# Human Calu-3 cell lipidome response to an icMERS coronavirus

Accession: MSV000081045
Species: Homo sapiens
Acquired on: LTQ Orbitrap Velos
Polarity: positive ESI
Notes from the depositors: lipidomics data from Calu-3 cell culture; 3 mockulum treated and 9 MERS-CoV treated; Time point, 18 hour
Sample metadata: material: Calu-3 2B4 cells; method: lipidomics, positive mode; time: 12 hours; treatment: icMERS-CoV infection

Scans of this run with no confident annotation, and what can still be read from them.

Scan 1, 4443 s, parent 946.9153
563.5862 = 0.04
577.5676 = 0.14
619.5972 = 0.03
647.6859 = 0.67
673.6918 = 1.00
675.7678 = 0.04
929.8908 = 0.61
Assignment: Ion formula probably C61H120NO5+. A better scan would help confirm this.

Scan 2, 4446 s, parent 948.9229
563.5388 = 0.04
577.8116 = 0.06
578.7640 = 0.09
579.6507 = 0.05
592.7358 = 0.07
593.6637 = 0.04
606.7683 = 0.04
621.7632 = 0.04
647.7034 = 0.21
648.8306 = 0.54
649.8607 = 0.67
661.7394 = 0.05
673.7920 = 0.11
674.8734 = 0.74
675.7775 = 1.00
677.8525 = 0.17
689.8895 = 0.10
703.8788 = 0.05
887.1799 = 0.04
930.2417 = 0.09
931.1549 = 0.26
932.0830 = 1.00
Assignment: Ion formula probably C61H120NO5+. The selected precursor is its M+2 isotope peak.

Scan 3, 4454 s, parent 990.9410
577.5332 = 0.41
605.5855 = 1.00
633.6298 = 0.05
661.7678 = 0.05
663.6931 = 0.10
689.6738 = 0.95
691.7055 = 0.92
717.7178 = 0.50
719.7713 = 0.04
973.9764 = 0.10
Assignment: The ion is C63H124NO6+. A better scan would help confirm this.

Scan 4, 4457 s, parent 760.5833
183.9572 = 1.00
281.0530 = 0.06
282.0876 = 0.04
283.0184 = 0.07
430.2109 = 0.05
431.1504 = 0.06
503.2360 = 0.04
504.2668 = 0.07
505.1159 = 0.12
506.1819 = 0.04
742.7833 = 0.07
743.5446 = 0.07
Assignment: Ion formula probably C42H83NO8P+. A better scan would help confirm this.

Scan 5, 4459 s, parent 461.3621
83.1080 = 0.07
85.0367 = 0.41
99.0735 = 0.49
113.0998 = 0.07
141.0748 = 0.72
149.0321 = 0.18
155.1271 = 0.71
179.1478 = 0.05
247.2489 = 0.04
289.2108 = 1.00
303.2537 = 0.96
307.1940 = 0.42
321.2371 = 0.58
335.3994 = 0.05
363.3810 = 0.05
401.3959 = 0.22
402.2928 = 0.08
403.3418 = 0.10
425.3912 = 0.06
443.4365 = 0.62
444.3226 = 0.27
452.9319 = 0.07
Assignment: Ion formula probably C29H49O4+. A better scan would help confirm this. Much of the strong signal is not assigned to this ion.

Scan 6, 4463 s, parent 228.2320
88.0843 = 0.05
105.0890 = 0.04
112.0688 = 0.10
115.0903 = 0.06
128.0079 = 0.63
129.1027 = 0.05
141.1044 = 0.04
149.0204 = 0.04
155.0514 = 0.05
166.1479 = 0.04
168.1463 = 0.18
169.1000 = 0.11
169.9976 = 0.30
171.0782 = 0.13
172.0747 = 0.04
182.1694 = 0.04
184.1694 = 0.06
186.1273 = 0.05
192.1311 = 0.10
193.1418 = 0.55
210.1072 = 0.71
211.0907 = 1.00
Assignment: Ion formula probably C14H30NO+. Much of the strong signal is not assigned to this ion.

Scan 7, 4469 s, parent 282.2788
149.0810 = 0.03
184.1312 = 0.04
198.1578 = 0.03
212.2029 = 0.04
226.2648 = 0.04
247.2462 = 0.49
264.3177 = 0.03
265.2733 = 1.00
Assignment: Ion formula probably C18H36NO+. Much of the strong signal is not assigned to this ion.

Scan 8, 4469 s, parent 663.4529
439.2034 = 0.05 "C26H32O4P+"
495.2657 = 0.71 "C30H40O4P+"
551.3289 = 1.00 "C34H48O4P+"
607.3912 = 0.49 "C38H56O4P+"
663.4542 = 0.08 "C42H64O4P+ (precursor)"
Assignment: Tentatively Tris(2,4-di-tert-butylphenyl)phosphate, CC(C)(C)c1ccc(OP(=O)(Oc2ccc(C(C)(C)C)cc2C(C)(C)C)Oc2ccc(C(C)(C)C)cc2C(C)(C)C)c(C(C)(C)C)c1 (C42H63O4P, [M+H]+). (p = 0.54).
Possible structures for C42H63O4P [M+H]+ (probability): Tris(2,4-di-tert-butylphenyl)phosphate, CC(C)(C)c1ccc(OP(=O)(Oc2ccc(C(C)(C)C)cc2C(C)(C)C)Oc2ccc(C(C)(C)C)cc2C(C)(C)C)c(C(C)(C)C)c1: 0.54; tris(3,5-ditert-butylphenyl) phosphate, CC(C)(C)c1cc(OP(=O)(Oc2cc(C(C)(C)C)cc(C(C)(C)C)c2)Oc2cc(C(C)(C)C)cc(C(C)(C)C)c2)cc(C(C)(C)C)c1: 0.04; something else: 0.42

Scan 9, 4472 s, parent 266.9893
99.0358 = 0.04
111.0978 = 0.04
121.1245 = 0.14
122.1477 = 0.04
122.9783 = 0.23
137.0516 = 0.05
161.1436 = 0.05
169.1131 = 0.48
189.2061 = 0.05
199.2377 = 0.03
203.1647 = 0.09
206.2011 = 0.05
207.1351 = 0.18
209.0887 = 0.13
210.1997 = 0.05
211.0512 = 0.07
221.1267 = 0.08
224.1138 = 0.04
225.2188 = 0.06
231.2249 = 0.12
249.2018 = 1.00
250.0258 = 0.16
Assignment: Likely inorganic or metal-containing ion. A better scan would help confirm this. (p = 0.78)

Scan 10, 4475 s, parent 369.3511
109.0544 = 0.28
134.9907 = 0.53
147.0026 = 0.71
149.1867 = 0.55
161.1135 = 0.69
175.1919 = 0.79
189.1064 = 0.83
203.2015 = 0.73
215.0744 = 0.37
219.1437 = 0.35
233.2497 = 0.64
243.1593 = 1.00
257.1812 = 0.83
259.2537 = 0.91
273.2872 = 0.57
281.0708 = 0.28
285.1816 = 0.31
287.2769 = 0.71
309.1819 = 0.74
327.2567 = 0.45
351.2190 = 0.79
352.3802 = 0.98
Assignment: The ion is C27H45+. A better scan would help confirm this. Much of the strong signal is not assigned to this ion.

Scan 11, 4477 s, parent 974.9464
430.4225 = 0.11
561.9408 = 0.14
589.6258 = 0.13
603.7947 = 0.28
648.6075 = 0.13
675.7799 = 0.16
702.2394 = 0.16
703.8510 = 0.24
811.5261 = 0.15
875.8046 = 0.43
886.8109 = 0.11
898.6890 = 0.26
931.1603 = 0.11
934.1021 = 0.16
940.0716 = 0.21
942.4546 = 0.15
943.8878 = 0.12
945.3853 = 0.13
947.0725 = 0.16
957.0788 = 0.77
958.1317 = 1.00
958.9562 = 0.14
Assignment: Ion formula probably C63H124NO5+. Much of the strong signal is not assigned to this ion.

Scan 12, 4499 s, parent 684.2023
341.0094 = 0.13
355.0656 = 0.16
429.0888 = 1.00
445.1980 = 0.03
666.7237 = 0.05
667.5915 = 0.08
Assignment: Likely siloxane background ion. A better scan would help confirm this. (p = 0.93)

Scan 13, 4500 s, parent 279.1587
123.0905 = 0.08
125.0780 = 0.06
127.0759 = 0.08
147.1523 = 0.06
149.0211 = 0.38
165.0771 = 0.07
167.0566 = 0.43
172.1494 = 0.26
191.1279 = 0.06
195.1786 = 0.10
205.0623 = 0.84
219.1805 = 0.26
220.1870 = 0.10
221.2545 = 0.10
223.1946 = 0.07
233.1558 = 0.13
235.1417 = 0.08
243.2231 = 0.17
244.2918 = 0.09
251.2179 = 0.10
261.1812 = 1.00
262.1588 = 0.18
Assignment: Fragments with one fitting formula: 127.0759 C7H11O2+. Formula: undetermined. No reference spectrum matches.

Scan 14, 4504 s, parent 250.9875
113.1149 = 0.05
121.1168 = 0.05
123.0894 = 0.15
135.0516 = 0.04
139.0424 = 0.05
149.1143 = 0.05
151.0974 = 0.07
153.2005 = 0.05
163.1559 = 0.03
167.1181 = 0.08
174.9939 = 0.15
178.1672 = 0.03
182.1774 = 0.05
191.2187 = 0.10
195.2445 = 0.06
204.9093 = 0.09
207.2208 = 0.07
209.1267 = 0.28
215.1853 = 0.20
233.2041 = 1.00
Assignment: Likely inorganic or metal-containing ion. A better scan would help confirm this. (p = 0.78)

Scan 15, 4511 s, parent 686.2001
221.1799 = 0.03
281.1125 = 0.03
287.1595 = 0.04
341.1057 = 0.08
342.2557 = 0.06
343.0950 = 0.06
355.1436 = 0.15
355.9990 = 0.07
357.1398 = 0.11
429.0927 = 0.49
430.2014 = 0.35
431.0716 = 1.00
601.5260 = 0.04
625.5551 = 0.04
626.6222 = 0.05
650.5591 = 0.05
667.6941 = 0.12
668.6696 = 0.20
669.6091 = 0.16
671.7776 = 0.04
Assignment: Likely siloxane background ion. A better scan would help confirm this. (p = 0.93)
